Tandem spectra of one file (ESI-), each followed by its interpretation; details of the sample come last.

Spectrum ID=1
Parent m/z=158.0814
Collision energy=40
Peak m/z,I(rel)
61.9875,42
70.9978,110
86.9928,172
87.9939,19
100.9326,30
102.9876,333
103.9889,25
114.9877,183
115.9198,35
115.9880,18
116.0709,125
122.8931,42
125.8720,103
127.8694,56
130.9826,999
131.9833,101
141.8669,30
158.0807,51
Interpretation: Formula: undetermined. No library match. The spectrum may be mixed. Retention time: 3.3 min.

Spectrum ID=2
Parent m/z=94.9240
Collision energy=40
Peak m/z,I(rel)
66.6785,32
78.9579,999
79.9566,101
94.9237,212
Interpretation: Reads as inorganic or metal-containing ion. This scan alone may not settle the call. (p = 0.78). Retention time: 3.5 min.

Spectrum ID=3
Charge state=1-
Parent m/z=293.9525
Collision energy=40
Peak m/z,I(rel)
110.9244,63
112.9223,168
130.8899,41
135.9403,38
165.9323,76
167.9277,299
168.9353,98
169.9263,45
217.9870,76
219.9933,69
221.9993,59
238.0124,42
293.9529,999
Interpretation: Reads as inorganic or metal-containing ion. (p = 0.80). Retention time: 3.4 min.

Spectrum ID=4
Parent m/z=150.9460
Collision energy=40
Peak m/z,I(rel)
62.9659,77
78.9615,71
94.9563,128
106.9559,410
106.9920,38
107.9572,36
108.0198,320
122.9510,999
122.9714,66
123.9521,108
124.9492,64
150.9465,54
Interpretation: Reads as inorganic or metal-containing ion. (p = 0.80). Retention time: 3.4 min.

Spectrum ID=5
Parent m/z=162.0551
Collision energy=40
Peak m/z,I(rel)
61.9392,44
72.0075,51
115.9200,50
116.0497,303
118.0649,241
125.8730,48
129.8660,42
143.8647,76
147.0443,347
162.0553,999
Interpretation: Composition C9H8NO2-; not identified further. May be an in-source fragment. The spectrum may be mixed. Retention time: 3.3 min.

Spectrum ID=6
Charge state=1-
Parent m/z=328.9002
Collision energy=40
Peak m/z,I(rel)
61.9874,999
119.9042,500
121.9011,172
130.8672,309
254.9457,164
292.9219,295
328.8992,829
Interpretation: Reads as inorganic or metal-containing ion. (p = 0.65). Retention time: 3.3 min.

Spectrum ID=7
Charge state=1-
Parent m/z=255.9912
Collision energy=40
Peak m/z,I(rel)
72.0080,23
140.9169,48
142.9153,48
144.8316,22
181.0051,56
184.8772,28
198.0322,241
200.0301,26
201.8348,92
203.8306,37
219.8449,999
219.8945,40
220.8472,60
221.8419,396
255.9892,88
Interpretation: Reads as inorganic or metal-containing ion. (p = 0.80) The spectrum may be mixed. Retention time: 3.4 min.

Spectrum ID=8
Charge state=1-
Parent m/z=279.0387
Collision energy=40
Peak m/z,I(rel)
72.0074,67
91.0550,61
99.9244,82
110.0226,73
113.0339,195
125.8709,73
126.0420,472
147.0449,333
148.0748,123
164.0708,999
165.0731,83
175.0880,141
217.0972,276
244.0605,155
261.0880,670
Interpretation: Reads as inorganic or metal-containing ion. This scan alone may not settle the call. (p = 0.78) The spectrum may be mixed. Retention time: 3.3 min.

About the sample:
Organism: Homo sapiens
Acquired on: Thermo Orbitrap Exploris 120
Study design: Whole blood metabolomics of patients with maple syrup urine disease (BCKDHA mutation), patients after liver transplantation, and healthy controls. The design compares disease and post-transplant groups with healthy controls in positive and negative ion modes.
Method: negative ion mode, C18
Material: whole blood
Sample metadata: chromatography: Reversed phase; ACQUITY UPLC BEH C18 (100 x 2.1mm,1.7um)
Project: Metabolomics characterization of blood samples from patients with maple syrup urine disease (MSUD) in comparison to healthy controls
